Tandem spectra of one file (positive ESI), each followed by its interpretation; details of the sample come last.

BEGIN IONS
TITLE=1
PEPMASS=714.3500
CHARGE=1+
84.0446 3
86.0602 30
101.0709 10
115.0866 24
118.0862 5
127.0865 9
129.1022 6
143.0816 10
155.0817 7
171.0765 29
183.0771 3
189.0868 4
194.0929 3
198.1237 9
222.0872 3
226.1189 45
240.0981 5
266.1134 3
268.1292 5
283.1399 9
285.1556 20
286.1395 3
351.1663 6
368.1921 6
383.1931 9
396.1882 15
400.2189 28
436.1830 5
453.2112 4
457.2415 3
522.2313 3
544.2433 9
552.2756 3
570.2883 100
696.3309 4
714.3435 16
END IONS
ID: Low-mass fragments fit 171.0765 C7H11N2O3+, 143.0816 C6H11N2O2+, 129.1022 C6H13N2O+, 118.0862 C5H12NO2+, 115.0866 C5H11N2O+, 101.0709 C4H9N2O+, 86.0602 C4H8NO+. It comes off at 84 s.

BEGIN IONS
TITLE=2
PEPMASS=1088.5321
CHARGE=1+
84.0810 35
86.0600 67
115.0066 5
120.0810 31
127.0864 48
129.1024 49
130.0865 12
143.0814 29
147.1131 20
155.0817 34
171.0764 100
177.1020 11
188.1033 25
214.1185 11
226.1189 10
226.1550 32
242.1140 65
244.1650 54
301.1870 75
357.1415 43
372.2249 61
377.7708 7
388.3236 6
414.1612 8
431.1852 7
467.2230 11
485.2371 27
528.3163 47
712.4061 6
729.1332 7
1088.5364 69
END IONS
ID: Low-mass fragments fit 171.0764 C7H11N2O3+, 147.1131 C6H15N2O2+, 143.0814 C6H11N2O2+, 130.0865 C6H12NO2+, 129.1024 C6H13N2O+, 120.0810 C8H10N+, 86.0600 C4H8NO+, 84.0810 C5H10N+. Possible markers: 120.0810 (phenylalanine immonium), 84.0810 (lysine or pipecolate immonium). It comes off at 119 s.

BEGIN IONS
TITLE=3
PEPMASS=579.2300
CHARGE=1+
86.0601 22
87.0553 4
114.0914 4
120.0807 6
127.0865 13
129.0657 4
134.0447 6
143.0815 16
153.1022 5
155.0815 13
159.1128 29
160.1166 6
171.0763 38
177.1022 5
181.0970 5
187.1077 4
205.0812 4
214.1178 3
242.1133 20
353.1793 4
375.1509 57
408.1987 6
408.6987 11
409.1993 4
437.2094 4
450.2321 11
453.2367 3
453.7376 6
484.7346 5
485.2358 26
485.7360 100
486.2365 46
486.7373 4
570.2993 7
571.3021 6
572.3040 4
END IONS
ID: Low-mass fragments fit 171.0763 C7H11N2O3+, 159.1128 C7H15N2O2+, 143.0815 C6H11N2O2+, 120.0807 C8H10N+, 86.0601 C4H8NO+. It comes off at 100 s.

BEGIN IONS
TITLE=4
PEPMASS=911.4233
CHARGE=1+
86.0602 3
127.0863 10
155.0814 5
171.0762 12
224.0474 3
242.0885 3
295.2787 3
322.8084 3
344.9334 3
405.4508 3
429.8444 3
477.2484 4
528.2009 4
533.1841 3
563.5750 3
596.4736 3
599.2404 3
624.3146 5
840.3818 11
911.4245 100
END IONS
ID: Low-mass fragments fit 171.0762 C7H11N2O3+, 86.0602 C4H8NO+. It comes off at 135 s.

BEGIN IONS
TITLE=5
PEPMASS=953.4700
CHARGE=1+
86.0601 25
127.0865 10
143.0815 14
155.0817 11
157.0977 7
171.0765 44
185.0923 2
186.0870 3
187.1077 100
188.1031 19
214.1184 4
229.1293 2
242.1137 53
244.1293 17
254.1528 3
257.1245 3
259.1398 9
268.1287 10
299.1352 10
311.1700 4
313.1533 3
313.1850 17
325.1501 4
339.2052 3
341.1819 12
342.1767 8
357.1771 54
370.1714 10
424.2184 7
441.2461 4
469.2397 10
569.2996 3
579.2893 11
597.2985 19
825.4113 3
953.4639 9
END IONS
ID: Low-mass fragments fit 171.0765 C7H11N2O3+, 157.0977 C7H13N2O2+, 143.0815 C6H11N2O2+, 86.0601 C4H8NO+. It comes off at 95 s.

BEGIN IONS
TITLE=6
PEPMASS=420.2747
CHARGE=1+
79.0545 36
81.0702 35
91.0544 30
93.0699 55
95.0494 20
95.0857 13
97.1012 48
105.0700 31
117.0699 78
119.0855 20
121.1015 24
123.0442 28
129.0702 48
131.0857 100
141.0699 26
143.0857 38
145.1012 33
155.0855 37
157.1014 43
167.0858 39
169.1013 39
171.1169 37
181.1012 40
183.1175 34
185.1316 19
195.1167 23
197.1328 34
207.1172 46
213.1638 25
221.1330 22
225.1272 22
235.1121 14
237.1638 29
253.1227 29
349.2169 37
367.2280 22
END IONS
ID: [M+NH4]+ of C24H34O5; best candidate, uncertain: Macrolactin A, CC1CCCC=CC=CC(O)CC(O)CC=CC=CC(O)CC=CC=CC(=O)O1. Estimated probability 0.60. It comes off at 262 s.
Annotated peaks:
367.2280 C24H31O3+ (loss of 2 H2O + NH3)
349.2169 C24H29O2+ (loss of H9NO3)
225.1272 C16H17O+ (loss of C8H21NO4)
221.1330 C17H17+ (loss of C7H21NO5)
213.1638 C16H21+
207.1172 C16H15+
197.1328 C15H17+
195.1167 C15H15+
185.1316 C14H17+
183.1175 C14H15+
181.1012 C14H13+
171.1169 C13H15+
169.1013 C13H13+
167.0858 C13H11+
157.1014 C12H13+
145.1012 C11H13+
143.0857 C11H11+
141.0699 C11H9+
131.0857 C10H11+
129.0702 C10H9+
123.0442 C7H7O2+
121.1015 C9H13+
119.0855 C9H11+
117.0699 C9H9+
105.0700 C8H9+
97.1012 C7H13+
95.0857 C7H11+
95.0494 C6H7O+
93.0699 C7H9+
91.0544 C7H7+
81.0702 C6H9+
79.0545 C6H7+
Candidates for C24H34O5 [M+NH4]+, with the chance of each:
Macrolactin A, CC1CCCC=CC=CC(O)CC(O)CC=CC=CC(O)CC=CC=CC(=O)O1 (60%)
Macrolactin L, CC1CCCC(O)C=CC2C(O)CC(O)CC2C=CC=CCC=CC=CC(=O)O1 (13%)
Macrolactin G, CC1CCCC=CC=CC(O)CC(O)CC=CC(O)C=CCC=CC=CC(=O)O1 (4%)
not listed (23%)

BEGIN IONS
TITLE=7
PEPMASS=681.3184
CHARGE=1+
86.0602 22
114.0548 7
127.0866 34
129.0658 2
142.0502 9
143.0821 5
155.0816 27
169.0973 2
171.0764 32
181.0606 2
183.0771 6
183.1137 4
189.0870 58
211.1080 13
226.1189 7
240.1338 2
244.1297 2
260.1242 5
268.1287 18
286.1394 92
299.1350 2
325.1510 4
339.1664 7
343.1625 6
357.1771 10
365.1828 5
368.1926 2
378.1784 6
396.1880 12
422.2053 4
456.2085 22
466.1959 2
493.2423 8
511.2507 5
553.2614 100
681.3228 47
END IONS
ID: Ion C29H45N8O11+, likely [M+H]+ of C29H44N8O11; structure open. Estimated probability 0.81. It comes off at 36 s.
Annotated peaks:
681.3228 C29H45N8O11+ (precursor)
553.2614 C24H37N6O9+ (loss of C5H8N2O2)
511.2507 C22H35N6O8+ (loss of C7H10N2O3)
456.2085 C19H30N5O8+
286.1394 C12H20N3O5+
268.1287 C12H18N3O4+
260.1242 C10H18N3O5+
226.1189 C10H16N3O3+
211.1080 C10H15N2O3+
189.0870 C7H13N2O4+
183.1137 C9H15N2O2+
183.0771 C8H11N2O3+
171.0764 C7H11N2O3+
143.0821 C6H11N2O2+
142.0502 C6H8NO3+
114.0548 C5H8NO2+
86.0602 C4H8NO+

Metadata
Source: Bacillus
Mass spectrometer: Q Exactive
Preparation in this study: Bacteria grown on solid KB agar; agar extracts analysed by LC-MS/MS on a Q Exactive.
Strain: FZB42
Time: 24 h
Dataset: Pseud Bac interaction
Repository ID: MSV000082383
